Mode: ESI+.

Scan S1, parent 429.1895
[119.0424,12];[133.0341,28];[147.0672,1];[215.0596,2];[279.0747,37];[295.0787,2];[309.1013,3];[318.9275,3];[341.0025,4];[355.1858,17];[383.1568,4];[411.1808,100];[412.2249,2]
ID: Ion formula probably C24H29O7+. Confidence 0.51. RT 11.6 min.
Peak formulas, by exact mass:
  411.1808: C24H27O6+ loss of H2O

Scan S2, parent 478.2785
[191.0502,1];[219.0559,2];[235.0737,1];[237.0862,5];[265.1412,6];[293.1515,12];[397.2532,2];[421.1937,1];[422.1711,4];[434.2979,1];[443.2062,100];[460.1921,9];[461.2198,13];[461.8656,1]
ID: Composition C26H40NO7+; not identified further. This scan alone may not settle the call. Much of the strong signal is not assigned to this ion. RT 11.6 min.

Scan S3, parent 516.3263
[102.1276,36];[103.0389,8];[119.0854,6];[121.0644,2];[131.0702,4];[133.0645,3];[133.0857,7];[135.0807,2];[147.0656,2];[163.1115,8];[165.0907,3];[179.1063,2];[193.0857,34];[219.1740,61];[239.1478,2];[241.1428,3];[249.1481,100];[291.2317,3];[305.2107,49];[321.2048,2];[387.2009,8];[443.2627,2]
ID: Small ions: 163.1115 C11H15O+, 133.0857 C6H13O3+, 119.0854 C9H11+, 103.0389 C4H7O3+, 102.1276 C6H16N+. Tentative formulas, best first: C25H46N3O8+ (score 0.40, explains 100%). RT 11.6 min.

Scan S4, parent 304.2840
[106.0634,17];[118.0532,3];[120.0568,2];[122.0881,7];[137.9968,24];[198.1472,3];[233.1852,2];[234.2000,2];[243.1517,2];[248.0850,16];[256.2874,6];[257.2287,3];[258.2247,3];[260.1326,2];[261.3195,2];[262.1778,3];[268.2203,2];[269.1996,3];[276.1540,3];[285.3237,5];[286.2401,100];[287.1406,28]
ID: Composition C17H38NO3+; not identified further. This scan alone may not settle the call. Much of the strong signal is not assigned to this ion. RT 11.6 min.

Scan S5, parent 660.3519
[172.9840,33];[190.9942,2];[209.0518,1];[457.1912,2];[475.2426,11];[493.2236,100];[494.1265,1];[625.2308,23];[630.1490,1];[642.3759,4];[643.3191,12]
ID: Composition C39H50NO8+; not identified further. This scan alone may not settle the call. RT 11.7 min.

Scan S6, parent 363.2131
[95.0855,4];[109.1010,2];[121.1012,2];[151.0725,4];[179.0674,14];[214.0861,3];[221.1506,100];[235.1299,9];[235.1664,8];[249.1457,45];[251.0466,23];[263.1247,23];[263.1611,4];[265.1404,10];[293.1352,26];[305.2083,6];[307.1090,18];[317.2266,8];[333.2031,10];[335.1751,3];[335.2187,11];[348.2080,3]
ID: Neutral losses: CO to 335.2187. RT 11.7 min.

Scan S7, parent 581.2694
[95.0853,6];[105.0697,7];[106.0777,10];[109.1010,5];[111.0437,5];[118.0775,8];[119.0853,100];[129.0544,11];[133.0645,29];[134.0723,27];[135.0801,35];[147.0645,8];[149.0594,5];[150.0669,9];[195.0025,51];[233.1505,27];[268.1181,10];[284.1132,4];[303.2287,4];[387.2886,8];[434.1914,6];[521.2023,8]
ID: Small ions: 135.0801 C9H11O+, 129.0544 C6H9O3+, 119.0853 C9H11+, 109.1010 C8H13+, 105.0697 C8H9+, 95.0853 C7H11+. Tentative formulas, best first: C28H41N2O11+ (score 0.18, explains 93%). RT 11.8 min.

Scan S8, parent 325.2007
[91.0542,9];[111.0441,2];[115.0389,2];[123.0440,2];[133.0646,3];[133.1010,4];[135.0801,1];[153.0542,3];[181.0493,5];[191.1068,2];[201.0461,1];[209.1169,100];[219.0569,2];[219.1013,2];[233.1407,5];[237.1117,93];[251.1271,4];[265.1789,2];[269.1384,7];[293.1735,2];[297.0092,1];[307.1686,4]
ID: Ion C18H29O5+, likely [M+H]+ of C18H28O5; structure open. This scan alone may not settle the call. Confidence 0.74. RT 11.8 min.
Peak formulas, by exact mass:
  269.1384: C14H21O5+ loss of C4H8
  237.1117: C13H17O4+ loss of C5H12O
  209.1169: C12H17O3+ loss of C6H12O2
  181.0493: C9H9O4+ loss of C9H20O
  91.0542: C7H7+

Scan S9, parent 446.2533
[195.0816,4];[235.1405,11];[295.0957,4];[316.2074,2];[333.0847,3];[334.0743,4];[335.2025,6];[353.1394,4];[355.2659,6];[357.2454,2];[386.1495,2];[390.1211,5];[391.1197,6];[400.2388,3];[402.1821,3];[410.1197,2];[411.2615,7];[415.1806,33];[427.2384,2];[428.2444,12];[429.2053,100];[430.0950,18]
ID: Ion formula probably C25H36NO6+. This scan alone may not settle the call. Much of the strong signal is not assigned to this ion. RT 11.8 min.

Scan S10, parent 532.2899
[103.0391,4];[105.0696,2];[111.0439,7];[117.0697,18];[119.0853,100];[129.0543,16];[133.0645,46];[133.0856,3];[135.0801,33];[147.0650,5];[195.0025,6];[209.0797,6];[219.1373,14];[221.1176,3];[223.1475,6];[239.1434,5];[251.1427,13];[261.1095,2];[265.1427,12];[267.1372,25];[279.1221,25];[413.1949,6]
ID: Tentative formulas, best first: C29H42NO8+ (score 0.79, explains 97%). If right, neutral C29H38O8, [M+NH4]+. If C29H42NO8+: peaks explained: 413.1949 C24H29O6+, 279.1221 C15H19O5+, 267.1372 C18H19O2+, 265.1427 C15H21O4+, 251.1427 C18H19O+, 239.1434 C17H19O+, 223.1475 C17H19+, 219.1373 C14H19O2+, 209.0797 C11H13O4+, 147.0650 C6H11O4+, 135.0801 C9H11O+, 133.0645 C9H9O+, 129.0543 C6H9O3+, 119.0853 C9H11+, 117.0697 C9H9+, 111.0439 C6H7O2+. RT 11.9 min.

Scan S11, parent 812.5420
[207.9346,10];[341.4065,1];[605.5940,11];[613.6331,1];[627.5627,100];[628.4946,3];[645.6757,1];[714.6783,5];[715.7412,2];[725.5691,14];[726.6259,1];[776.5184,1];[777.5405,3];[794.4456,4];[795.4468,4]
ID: Ion formula probably C44H79NO10P+. Likely class: Glycerophospholipids. This scan alone may not settle the call. Confidence 0.83. RT 12.0 min.

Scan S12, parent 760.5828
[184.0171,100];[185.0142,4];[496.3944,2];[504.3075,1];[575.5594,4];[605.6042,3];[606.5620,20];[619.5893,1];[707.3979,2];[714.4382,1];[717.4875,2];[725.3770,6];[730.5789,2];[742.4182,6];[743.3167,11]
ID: Composition C42H83NO8P+; not identified further. This scan alone may not settle the call. RT 12.0 min.

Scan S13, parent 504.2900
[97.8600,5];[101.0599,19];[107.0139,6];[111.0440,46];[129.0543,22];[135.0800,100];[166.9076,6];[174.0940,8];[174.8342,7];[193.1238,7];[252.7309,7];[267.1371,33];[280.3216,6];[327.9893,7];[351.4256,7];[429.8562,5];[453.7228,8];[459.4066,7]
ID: Small ions: 135.0800 C9H11O+, 129.0543 C6H9O3+, 111.0440 C6H7O2+, 101.0599 C5H9O2+. RT 12.0 min.

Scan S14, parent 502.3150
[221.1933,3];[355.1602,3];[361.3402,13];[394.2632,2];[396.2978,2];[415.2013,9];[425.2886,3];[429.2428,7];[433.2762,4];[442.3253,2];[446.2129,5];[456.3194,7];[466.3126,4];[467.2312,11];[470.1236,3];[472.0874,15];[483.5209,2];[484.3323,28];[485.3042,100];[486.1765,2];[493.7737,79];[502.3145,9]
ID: Ion formula probably C29H44NO6+. This scan alone may not settle the call. Much of the strong signal is not assigned to this ion. RT 12.1 min.

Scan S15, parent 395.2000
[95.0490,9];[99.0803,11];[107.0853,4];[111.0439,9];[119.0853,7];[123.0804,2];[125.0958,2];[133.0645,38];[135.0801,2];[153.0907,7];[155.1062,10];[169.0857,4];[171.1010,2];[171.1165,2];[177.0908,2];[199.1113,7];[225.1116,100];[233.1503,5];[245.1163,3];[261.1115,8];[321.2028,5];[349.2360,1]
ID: Small ions: 155.1062 C9H15O2+, 119.0853 C9H11+, 111.0439 C6H7O2+, 99.0803 C6H11O+, 95.0490 C6H7O+. Tentative formulas, best first: C20H31N2O4S+ (score 0.11, explains 96%). RT 12.1 min.

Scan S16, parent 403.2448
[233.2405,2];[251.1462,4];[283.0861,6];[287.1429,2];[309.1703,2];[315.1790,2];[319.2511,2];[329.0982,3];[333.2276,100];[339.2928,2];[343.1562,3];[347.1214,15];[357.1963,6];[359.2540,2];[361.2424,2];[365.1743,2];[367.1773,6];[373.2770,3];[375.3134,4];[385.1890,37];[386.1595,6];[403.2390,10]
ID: Ion formula probably C22H36NaO5+. This ion alone may not settle the call. Much of the strong signal is not assigned to this ion. RT 12.1 min.

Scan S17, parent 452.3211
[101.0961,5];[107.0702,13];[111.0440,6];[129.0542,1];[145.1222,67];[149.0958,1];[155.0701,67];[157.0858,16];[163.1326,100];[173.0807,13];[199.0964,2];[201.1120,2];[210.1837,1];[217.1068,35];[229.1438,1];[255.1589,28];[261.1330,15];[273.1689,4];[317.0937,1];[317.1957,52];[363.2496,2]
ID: [M+NH4]+ of C22H42O8, probably Bis[2-(2-butoxyethoxy)ethyl] hexandioate, CCCCOCCOCCOC(=O)CCCCC(=O)OCCOCCOCCCC. Confidence 0.72. RT 12.3 min.
Chance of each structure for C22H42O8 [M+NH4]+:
  Bis[2-(2-butoxyethoxy)ethyl] hexandioate, CCCCOCCOCCOC(=O)CCCCC(=O)OCCOCCOCCCC, p=0.72
  bis[2-[2-(2-methylpropoxy)ethoxy]ethyl] hexanedioate, CC(C)COCCOCCOC(=O)CCCCC(=O)OCCOCCOCC(C)C, p=0.07
  bis[2-(2-butoxyethoxy)ethyl] 3-methylpentanedioate, CCCCOCCOCCOC(=O)CC(C)CC(=O)OCCOCCOCCCC, p=0.03
  other, p=0.18
Peak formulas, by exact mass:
  217.1068: C10H17O5+
  173.0807: C8H13O4+
  163.1326: C8H19O3+ (*OCCOCCOCCCC)
  157.0858: C8H13O3+
  155.0701: C8H11O3+
  145.1222: C8H17O2+ (*CCOCCOCCCC)
  111.0440: C6H7O2+
  107.0702: C4H11O3+
  101.0961: C6H13O+ (*CCOCCCC)

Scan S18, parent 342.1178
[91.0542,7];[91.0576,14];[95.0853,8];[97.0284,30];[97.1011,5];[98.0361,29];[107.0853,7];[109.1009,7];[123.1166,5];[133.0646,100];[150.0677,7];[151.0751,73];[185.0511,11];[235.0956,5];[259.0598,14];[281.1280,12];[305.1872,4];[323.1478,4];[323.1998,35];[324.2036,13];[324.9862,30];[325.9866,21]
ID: Small ions: 109.1009 C8H13+, 107.0853 C8H11+, 97.0284 C5H5O2+, 95.0853 C7H11+, 91.0542 C7H7+. RT 12.3 min.

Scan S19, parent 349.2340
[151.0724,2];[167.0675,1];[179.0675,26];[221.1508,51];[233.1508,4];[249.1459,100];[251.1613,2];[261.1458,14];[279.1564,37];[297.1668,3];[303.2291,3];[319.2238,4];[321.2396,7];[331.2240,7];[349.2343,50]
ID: Tentative formulas, best first: C19H34NaO4+ (score 0.34, explains 96%). RT 12.4 min.

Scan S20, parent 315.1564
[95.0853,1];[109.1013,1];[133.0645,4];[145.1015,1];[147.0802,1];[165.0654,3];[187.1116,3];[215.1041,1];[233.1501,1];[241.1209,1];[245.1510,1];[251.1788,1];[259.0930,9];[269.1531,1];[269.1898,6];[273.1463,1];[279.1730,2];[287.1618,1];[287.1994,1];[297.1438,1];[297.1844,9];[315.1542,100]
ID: Neutral losses: CO to 287.1618. Small ions: 145.1015 C11H13+, 109.1013 C8H13+, 95.0853 C7H11+. RT 12.4 min.

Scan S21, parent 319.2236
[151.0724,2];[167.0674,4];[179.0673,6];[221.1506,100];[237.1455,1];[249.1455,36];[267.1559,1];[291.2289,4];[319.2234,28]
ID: Ion C18H32NaO3+, likely [M+Na]+ of C18H32O3; structure open. This scan alone may not settle the call. Confidence 0.77. RT 12.4 min.
Peak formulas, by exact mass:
  319.2234: C18H32NaO3+ precursor
  291.2289: C17H32NaO2+ loss of CO
  249.1455: C13H22NaO3+ loss of C5H10
  221.1506: C12H22NaO2+ loss of C6H10O
  179.0673: C8H12NaO3+ loss of C10H20

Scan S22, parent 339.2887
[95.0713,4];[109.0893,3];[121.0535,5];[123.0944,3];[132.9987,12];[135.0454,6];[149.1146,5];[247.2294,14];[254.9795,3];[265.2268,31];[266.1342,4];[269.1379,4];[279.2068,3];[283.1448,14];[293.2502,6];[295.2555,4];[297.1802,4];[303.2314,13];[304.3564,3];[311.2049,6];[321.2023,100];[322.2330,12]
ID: Composition C21H39O3+; not identified further. This scan alone may not settle the call. Much of the strong signal is not assigned to this ion. RT 12.5 min.

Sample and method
Organism: Homo sapiens
Mass spectrometer: LTQ Orbitrap Velos
Preparation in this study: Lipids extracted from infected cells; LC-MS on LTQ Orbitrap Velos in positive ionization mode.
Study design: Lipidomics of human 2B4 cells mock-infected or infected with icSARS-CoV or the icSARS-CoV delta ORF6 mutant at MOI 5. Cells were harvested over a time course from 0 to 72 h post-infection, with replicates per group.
This injection: treatment: mock infection; time: 48 h post-infection; strain: 2B4; material: cells; dose: MOI 5; method: lipidomics, positive ionization, LTQ Orbitrap Velos
Project: Lipidomics charactarization of SARS infected 2B4 cells positive ionization
Accession: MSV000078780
